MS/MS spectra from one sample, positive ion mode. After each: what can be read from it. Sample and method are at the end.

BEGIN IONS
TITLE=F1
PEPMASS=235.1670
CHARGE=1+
57.0704 6 C4H9+
62.9987 1
67.0545 2 C5H7+
93.0700 2 C7H9+
95.0855 3 C7H11+
107.0855 2 C8H11+
109.1013 2 C8H13+
119.0853 2 C9H11+
121.1011 2 C9H13+
131.0857 1
133.1015 1 C10H13+
135.0806 1
137.0954 2 C9H13O+ loss of C4H11NaO
170.0126 2
179.1066 7
189.1643 2
218.1131 7
235.1676 100 C13H24NaO2+ (precursor)
END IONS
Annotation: Likely formula C13H24O2 ([M+Na]+, ion C13H24NaO2+). Another ion of the same compound would help confirm this. Confidence 0.85. Retention 221 s.

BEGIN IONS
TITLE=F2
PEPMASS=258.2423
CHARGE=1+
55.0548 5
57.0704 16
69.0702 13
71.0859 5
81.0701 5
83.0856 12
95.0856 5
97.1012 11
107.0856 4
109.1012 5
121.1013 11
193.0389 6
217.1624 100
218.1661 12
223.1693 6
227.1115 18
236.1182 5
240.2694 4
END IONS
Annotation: Likely formula C15H28O2 ([M+NH4]+, ion C15H32NO2+). Retention 221 s.

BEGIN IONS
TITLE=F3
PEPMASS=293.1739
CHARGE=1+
57.0704 21 C4H9+
80.9480 7
81.0702 12 C6H9+
93.0697 6 C7H9+
95.0857 10 C7H11+
107.0856 10 C8H11+
111.0440 6 C6H7O2+
123.0807 10 C8H11O+
153.0547 8 C8H9O3+
181.0495 22 C9H9O4+
191.1065 9 C12H15O2+
209.1173 29 C12H17O3+ loss of C5H8O
237.1122 68 C13H17O4+ loss of C4H8
243.1266 12
275.2008 10
287.1155 27
288.1199 9
293.1744 100 C17H25O4+ (precursor)
END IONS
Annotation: Best ion formula, uncertain: C17H25O4+. Confidence 0.59. Retention 222 s.

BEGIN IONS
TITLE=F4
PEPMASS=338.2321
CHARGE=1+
57.0702 6 C4H9+
71.0495 10 C4H7O+
74.0966 8 C4H12N+
93.0701 9 C7H9+
95.0857 10 C7H11+
107.0857 11 C8H11+
117.0702 8 C9H9+
119.0859 8 C9H11+
133.1009 10 C10H13+
188.1192 7
189.0477 7
205.9849 6
223.8684 8
287.1155 16
293.1744 100 C17H25O4+ loss of C2H7N
296.1513 17
END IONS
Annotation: Best ion formula, uncertain: C19H32NO4+. A better scan would help confirm this. Confidence 0.78. Retention 222 s.

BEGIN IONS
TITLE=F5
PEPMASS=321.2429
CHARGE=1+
67.0547 3
81.0701 10 C6H9+
93.0702 6 C7H9+
95.0856 7 C7H11+
107.0858 7 C8H11+
109.1013 12 C8H13+
119.0854 3
121.1012 8 C9H13+
123.1170 6 C9H15+
133.1013 8 C10H13+
135.1170 9 C10H15+
147.1171 6 C11H15+
163.1118 12 C11H15O+
209.1510 9
275.2361 30 C19H31O+ loss of CH2O2
303.2311 100 C20H31O2+ loss of H2O
304.2346 10
321.2418 7 C20H33O3+ (precursor)
END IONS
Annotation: Tentatively 12,15-Epoxy-13,14-dimethyloctadeca-12,14,16-trienoic acid, CC=Cc1oc(CCCCCCCCCCC(=O)O)c(C)c1C or a related isomer (C20H32O3, [M+H]+). Confidence 0.56. Retention 223 s.
Chance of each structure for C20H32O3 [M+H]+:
- 12,15-Epoxy-13,14-dimethyloctadeca-12,14,16-trienoic acid, CC=Cc1oc(CCCCCCCCCCC(=O)O)c(C)c1C 56%
- 6-Oxocativic acid, CC1=CC(=O)C2C(C)(C)CCCC2(C)C1CCC(C)CC(=O)O 6%
- not listed 38%

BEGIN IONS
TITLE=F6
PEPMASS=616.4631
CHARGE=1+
57.0340 8 C3H5O+
59.0496 100 C3H7O+
80.9481 3
115.0753 9 C6H11O2+
117.0910 37 C6H13O2+
157.1213 2
175.1332 19 C9H19O3+
233.1755 9 C12H25O4+
END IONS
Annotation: [M+NH4]+ of C30H62O11, probably PPG (10), CC(O)COC(C)COC(C)COC(C)COC(C)COC(C)COC(C)COC(C)COC(C)COC(C)CO. Confidence 0.81. Retention 224 s.
Chance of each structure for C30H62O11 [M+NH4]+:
- PPG (10), CC(O)COC(C)COC(C)COC(C)COC(C)COC(C)COC(C)COC(C)COC(C)COC(C)CO 81%
- CC(O)COC(C)COC(C)COC(C)COC(C)COCC(C)OCC(C)OCC(C)OCC(C)OCC(C)O 6%
- not listed 13%

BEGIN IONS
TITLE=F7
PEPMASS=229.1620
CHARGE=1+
55.0547 4 C4H7+
57.0704 3 C4H9+
58.0656 4
62.9903 4 CH3OS+
67.0545 5 C5H7+
69.0702 6 C5H9+
77.0058 12 C2H5OS+
81.0700 11 C6H9+
83.0857 8 C6H11+
91.0211 3 C3H7OS+
95.0856 16 C7H11+
97.1012 11 C7H13+
109.1012 16 C8H13+
111.1170 3 C8H15+
119.0527 3 C5H11OS+
123.1168 10 C9H15+
179.1794 4 C13H23+ loss of H2OS
229.1622 100 C13H25OS+ (precursor)
END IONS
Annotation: Likely formula C13H24OS ([M+H]+, ion C13H25OS+). Confidence 0.81. Retention 225 s.

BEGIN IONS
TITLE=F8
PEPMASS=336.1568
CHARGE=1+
56.0500 2
81.0697 3
123.1167 12 C9H15+
124.1123 27 C8H14N+
136.0525 100 C5H11ClNO+
162.0679 4
242.1382 8 C12H20NO4+ loss of C3H7ClO
336.1570 18 C15H27ClNO5+ (precursor)
END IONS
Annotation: Best ion formula, uncertain: C15H27ClNO5+. Confidence 0.50. Retention 226 s.
Chance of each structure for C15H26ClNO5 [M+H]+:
- CC1(C)CC(OC(=O)CCC(=O)O)CC(C)(C)N1OCCCl (in silico) 15%
- not listed 85%

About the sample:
Source given for the study: environmental samples
Instrument: Q Exactive
Preparation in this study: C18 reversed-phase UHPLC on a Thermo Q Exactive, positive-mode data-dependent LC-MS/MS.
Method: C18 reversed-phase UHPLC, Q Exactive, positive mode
Study: EMP 500 Metabolomics
